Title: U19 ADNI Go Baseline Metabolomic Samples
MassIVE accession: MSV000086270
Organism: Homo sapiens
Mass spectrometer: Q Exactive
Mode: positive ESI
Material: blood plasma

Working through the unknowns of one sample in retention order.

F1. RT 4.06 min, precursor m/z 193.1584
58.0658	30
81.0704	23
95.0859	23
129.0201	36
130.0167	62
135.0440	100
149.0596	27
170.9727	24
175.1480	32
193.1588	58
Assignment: The ion is C13H21O+. A better scan would help confirm this. Much of the strong signal is not assigned to this ion.

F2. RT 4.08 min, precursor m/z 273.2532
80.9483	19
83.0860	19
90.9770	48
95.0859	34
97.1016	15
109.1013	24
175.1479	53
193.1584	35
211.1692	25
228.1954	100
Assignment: Precursor loses C2H7N to 228.1954. By mass alone: 97.1016 C7H13+, 83.0860 C6H11+.

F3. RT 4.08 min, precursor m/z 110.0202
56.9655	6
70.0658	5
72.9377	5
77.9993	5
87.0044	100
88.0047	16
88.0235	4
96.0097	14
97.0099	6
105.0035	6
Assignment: Likely magnesium adduct ion: MgC2H4N3O+. Estimated probability 0.91.

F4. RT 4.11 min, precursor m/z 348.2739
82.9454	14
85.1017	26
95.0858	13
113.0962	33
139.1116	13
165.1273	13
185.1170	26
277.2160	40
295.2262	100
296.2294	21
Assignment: A weak lead: FA 18:1;O3, C18H34O5, [M+NH4]+. Estimated probability 0.57.
Peak formulas, by exact mass: 85.1017 = C6H13+ | 95.0858 = C7H11+ | 113.0962 = C7H13O+ | 139.1116 = C9H15O+ | 165.1273 = C11H17O+ | 185.1170 = C10H17O3+ | 277.2160 = C18H29O2+ | 295.2262 = C18H31O3+

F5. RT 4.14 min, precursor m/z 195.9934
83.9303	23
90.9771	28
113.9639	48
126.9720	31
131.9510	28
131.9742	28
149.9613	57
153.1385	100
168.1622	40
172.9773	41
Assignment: Likely inorganic or metal-containing ion. Estimated probability 0.80.

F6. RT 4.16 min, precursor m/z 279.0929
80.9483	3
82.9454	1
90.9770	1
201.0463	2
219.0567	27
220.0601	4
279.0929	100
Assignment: Best ion formula, uncertain: C18H16OP+.

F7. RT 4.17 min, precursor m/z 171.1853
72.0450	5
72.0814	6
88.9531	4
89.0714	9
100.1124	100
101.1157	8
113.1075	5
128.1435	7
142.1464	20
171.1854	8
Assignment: C10H23N2+; most likely C10H22N2 as [M+H]+. No structure assigned. Estimated probability 0.89.
Peak formulas, by exact mass: 72.0814 = C4H10N+ | 100.1124 = C6H14N+ | 113.1075 = C6H13N2+ | 128.1435 = C8H18N+ | 171.1854 = precursor
Structure candidates for C10H22N2 [M+H]+, most likely first: 0.17 N,N,N',N'-tetraethylethene-1,2-diamine, CCN(C=CN(CC)CC)CC | 0.83 something else

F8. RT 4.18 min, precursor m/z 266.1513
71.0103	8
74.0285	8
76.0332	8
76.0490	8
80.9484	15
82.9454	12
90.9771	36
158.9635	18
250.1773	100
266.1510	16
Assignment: Best ion formula, uncertain: C13H25KNO2+. Another ion of the same compound would help confirm this. Much of the strong signal is not assigned to this ion.

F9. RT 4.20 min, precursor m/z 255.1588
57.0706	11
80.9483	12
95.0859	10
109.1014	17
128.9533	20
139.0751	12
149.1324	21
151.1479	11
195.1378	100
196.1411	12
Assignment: C14H23O4+; most likely C14H22O4 as [M+H]+. No structure assigned. Estimated probability 0.89.
Peak formulas, by exact mass: 57.0706 = C4H9+ | 95.0859 = C7H11+ | 109.1014 = C8H13+ | 139.0751 = C8H11O2+ | 149.1324 = C11H17+ | 151.1479 = C11H19+ | 195.1378 = C12H19O2+

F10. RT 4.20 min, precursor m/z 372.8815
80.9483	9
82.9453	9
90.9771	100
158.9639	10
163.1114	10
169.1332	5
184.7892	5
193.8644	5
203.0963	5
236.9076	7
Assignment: Likely inorganic or metal-containing ion. Estimated probability 0.80.

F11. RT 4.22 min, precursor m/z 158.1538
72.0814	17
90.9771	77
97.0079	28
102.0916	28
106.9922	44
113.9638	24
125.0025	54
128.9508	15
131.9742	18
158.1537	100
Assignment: The ion is C9H20NO+. Much of the strong signal is not assigned to this ion.

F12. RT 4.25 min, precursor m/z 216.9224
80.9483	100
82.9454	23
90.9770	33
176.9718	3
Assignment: Likely salt cluster ion: C2O2ClF3Na3+. Estimated probability 0.97.

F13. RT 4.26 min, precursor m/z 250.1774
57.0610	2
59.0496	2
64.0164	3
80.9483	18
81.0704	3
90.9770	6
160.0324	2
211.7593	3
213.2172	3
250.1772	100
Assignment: The ion is C13H25NNaO2+. Another ion of the same compound would help confirm this.

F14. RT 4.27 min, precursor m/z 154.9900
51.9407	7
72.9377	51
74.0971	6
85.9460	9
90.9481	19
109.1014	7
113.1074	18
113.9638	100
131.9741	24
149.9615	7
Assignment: Likely inorganic or metal-containing ion. Estimated probability 0.80.

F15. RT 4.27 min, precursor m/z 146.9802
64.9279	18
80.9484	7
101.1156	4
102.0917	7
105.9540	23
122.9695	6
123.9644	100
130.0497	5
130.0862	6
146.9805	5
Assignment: Likely inorganic or metal-containing ion. Estimated probability 0.80.

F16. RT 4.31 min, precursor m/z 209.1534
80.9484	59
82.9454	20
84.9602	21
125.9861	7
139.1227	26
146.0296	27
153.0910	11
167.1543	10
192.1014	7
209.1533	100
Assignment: The ion is C13H21O2+. A better scan would help confirm this. Much of the strong signal is not assigned to this ion.

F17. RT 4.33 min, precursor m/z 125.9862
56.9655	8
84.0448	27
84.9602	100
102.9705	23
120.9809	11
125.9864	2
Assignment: Likely calcium adduct ion: CaC3H4NO2+. Estimated probability 0.65.

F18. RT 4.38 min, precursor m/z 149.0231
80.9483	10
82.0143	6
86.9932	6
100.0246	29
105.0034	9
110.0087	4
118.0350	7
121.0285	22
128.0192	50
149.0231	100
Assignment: The ion is C8H5O3+.

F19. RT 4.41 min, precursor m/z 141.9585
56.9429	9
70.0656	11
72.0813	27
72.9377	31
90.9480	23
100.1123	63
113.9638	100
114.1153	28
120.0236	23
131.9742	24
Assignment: Likely inorganic or metal-containing ion. Estimated probability 0.80.

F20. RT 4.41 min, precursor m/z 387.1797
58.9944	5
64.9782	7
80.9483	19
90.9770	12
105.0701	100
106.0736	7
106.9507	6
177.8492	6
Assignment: Best ion formula, uncertain: C22H27O6+. Estimated probability 0.71.
Peak formulas, by exact mass: 105.0701 = C8H9+
Structure candidates for C22H26O6 [M+H]+, most likely first: 0.43 Cc1ccc(C2OC3COC(c4ccc(C)cc4)OC3C(C(O)CO)O2)cc1 | 0.57 something else

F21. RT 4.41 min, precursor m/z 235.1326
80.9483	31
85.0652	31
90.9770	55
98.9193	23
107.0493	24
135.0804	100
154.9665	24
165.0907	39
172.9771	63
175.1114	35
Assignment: C14H19O3+; most likely C14H18O3 as [M+H]+. No structure assigned. Estimated probability 0.78.
Peak formulas, by exact mass: 85.0652 = C5H9O+ | 107.0493 = C7H7O+ | 135.0804 = C9H11O+ | 165.0907 = C10H13O2+ | 175.1114 = C12H15O+

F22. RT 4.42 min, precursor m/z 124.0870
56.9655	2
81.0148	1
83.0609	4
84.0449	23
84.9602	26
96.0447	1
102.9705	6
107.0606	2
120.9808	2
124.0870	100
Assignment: Best ion formula, uncertain: C6H10N3+. The call may need more than this one scan.

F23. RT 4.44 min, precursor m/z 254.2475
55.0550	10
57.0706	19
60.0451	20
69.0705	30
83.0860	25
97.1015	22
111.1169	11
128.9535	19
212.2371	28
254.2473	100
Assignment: C16H32NO+; most likely C16H31NO as [M+H]+. No structure assigned. Estimated probability 0.78.
Peak formulas, by exact mass: 55.0550 = C4H7+ | 57.0706 = C4H9+ | 60.0451 = C2H6NO+ | 69.0705 = C5H9+ | 83.0860 = C6H11+ | 97.1015 = C7H13+ | 111.1169 = C8H15+ | 212.2371 = C14H30N+ | 254.2473 = precursor

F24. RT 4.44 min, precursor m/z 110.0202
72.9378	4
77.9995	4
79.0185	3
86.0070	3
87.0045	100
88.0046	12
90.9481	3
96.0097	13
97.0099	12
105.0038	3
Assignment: Likely magnesium adduct ion: MgC2H4N3O+. A better scan would help confirm this. Estimated probability 0.89.

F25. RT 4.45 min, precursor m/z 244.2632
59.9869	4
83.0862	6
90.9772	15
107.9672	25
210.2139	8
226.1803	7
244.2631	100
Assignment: The ion is C15H34NO+. A better scan would help confirm this.

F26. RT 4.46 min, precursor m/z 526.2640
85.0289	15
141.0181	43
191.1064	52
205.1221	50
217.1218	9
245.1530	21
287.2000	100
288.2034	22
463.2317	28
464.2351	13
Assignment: C26H40NO10+; most likely C26H36O10 as [M+NH4]+. No structure assigned. Class: Prenol lipids. Estimated probability 0.88.
Peak formulas, by exact mass: 85.0289 = C4H5O2+ | 141.0181 = C6H5O4+ | 191.1064 = C12H15O2+ | 205.1221 = C13H17O2+ | 217.1218 = C14H17O2+ | 245.1530 = C16H21O2+ | 287.2000 = C19H27O2+ | 463.2317 = C25H35O8+

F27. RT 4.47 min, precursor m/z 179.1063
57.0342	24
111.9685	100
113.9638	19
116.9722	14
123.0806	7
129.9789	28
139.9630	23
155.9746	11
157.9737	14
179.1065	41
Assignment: The ion is C11H15O2+. A better scan would help confirm this. Much of the strong signal is not assigned to this ion.

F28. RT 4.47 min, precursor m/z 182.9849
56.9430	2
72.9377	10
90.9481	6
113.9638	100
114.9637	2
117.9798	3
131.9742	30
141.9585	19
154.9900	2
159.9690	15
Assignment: Likely inorganic or metal-containing ion. Estimated probability 0.80.

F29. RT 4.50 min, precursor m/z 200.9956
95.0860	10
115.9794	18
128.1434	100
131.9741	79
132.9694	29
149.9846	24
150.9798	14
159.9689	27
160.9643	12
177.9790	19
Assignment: Likely inorganic or metal-containing ion. Estimated probability 0.80.

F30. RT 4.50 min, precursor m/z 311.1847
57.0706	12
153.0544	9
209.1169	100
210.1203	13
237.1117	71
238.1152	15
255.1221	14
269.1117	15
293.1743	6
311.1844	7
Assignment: C17H27O5+; most likely C17H26O5 as [M+H]+. No structure assigned. Estimated probability 0.81.
Peak formulas, by exact mass: 57.0706 = C4H9+ | 153.0544 = C8H9O3+ | 209.1169 = C12H17O3+ | 237.1117 = C13H17O4+ | 255.1221 = C13H19O5+ | 293.1743 = C17H25O4+ | 311.1844 = precursor

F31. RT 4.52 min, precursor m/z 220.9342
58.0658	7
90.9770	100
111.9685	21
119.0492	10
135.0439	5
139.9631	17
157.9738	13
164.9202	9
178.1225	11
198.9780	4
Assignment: Likely inorganic or metal-containing ion. Estimated probability 0.80.

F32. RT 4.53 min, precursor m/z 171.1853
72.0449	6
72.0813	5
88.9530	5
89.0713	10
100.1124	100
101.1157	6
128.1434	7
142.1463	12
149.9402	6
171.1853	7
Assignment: C10H23N2+; most likely C10H22N2 as [M+H]+. No structure assigned. Estimated probability 0.88.
Peak formulas, by exact mass: 72.0813 = C4H10N+ | 100.1124 = C6H14N+ | 128.1434 = C8H18N+ | 171.1853 = precursor
Structure candidates for C10H22N2 [M+H]+, most likely first: 0.17 N,N,N',N'-tetraethylethene-1,2-diamine, CCN(C=CN(CC)CC)CC | 0.83 something else

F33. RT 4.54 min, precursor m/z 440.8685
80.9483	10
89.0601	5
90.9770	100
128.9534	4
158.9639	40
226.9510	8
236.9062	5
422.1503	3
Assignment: Likely inorganic or metal-containing ion. Estimated probability 0.80.

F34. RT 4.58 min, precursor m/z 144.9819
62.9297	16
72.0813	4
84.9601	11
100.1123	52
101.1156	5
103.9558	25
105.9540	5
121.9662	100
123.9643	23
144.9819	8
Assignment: Likely inorganic or metal-containing ion. Estimated probability 0.80.
